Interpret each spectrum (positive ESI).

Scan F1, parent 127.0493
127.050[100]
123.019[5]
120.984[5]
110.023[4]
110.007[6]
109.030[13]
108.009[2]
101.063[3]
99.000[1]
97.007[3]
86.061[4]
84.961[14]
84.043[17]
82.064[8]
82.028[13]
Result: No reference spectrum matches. No confident formula. Losses from the precursor: NH3 to 110.023, HNCO to 84.043, CH3NO to 82.028. It comes off at 43 s.

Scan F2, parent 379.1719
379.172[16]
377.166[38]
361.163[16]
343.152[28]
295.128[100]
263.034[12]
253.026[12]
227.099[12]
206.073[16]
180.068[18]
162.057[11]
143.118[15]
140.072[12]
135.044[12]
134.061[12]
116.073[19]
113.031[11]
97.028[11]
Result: Tentative composition C15H27N2O9+. It comes off at 43 s.

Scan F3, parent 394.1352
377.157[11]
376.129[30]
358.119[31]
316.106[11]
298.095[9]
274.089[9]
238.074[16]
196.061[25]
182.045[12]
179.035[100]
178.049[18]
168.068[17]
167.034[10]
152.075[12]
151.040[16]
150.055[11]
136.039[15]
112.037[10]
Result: [M+H]+ of C15H23NO11; a weak lead is CC(=O)NC1C(O)CC(O)(C(=O)O)OC1C(OC(C)=O)C(O)COC(C)=O or something close to it. A better scan would help confirm this. It comes off at 43 s.
Possible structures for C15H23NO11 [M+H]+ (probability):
- CC(=O)NC1C(O)CC(O)(C(=O)O)OC1C(OC(C)=O)C(O)COC(C)=O, p=0.33
- CC(=O)NC1C(O)CC(O)(C(=O)O)OC1C(O)C(COC(C)=O)OC(C)=O, p=0.13
- CC(=O)NC(C(O)CC(=O)C(=O)O)C(O)C(OC(C)=O)C(O)COC(C)=O, p=0.05
- CC(=O)NC(C(O)CC(=O)C(=O)O)C(O)C(O)C(COC(C)=O)OC(C)=O, p=0.03
- not listed, p=0.46
Assigned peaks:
- m/z 136.039 C7H6NO2+
- m/z 150.055 C8H8NO2+
- m/z 151.040 C8H7O3+
- m/z 167.034 C8H7O4+
- m/z 178.049 C9H8NO3+
- m/z 179.035 C9H7O4+
- m/z 182.045 C8H8NO4+
- m/z 196.061 C9H10NO4+

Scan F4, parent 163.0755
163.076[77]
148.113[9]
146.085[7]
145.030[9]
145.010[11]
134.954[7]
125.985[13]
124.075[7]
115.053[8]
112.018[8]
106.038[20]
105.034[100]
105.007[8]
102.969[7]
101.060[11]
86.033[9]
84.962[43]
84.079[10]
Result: Composition C10H11O2+; not identified further. Possibly formed in the source. It comes off at 45 s.

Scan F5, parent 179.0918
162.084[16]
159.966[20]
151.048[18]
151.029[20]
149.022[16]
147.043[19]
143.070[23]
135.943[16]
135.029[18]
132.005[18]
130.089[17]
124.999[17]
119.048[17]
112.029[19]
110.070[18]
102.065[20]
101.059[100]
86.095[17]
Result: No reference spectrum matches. No confident formula. Losses from the precursor: 2 H2O to 143.070. It comes off at 45 s.

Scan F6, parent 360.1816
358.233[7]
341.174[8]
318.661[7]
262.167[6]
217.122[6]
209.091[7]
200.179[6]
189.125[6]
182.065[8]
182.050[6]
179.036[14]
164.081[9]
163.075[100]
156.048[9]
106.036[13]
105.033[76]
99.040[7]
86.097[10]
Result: Composition C20H26NO5+; not identified further. It comes off at 47 s.
Possible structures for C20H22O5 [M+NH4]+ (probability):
- Di(propylene glycol) dibenzoate, CC(COCC(C)OC(=O)c1ccccc1)OC(=O)c1ccccc1, p=0.30
- 3-(2-benzoyloxypropoxy)propyl benzoate, CC(COCCCOC(=O)c1ccccc1)OC(=O)c1ccccc1, p=0.11
- 2-(2-benzoyloxypropoxy)propyl benzoate, CC(COC(=O)c1ccccc1)OCC(C)OC(=O)c1ccccc1, p=0.04
- not listed, p=0.55
Assigned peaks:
- m/z 86.097 C5H12N+
- m/z 105.033 C7H5O+
- m/z 163.075 C10H11O2+
- m/z 217.122 C14H17O2+

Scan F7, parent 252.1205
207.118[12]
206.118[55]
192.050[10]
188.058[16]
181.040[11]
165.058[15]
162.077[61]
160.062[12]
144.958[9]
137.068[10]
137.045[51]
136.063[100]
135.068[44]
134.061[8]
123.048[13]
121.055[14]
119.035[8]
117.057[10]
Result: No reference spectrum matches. No confident formula. By mass alone: 162.077 C7H8N5+, 160.062 C7H6N5+. It comes off at 50 s.

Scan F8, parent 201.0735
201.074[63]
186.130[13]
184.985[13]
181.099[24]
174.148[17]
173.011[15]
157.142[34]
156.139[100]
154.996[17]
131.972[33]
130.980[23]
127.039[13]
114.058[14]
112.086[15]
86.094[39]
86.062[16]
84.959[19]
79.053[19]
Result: Tentative composition C7H14NaO5+. Another ion of the same compound would help confirm this. Much of the strong signal is not assigned to this ion. It comes off at 50 s.

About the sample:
Organism or sample type: Homo sapiens
Instrument: maXis
Sample metadata: clinical group: rotavirus vaccine non-responder; material: stool; cesarean delivery: No; treatment: antibiotic use: <6 months; extract: 90% ethanol
Dataset: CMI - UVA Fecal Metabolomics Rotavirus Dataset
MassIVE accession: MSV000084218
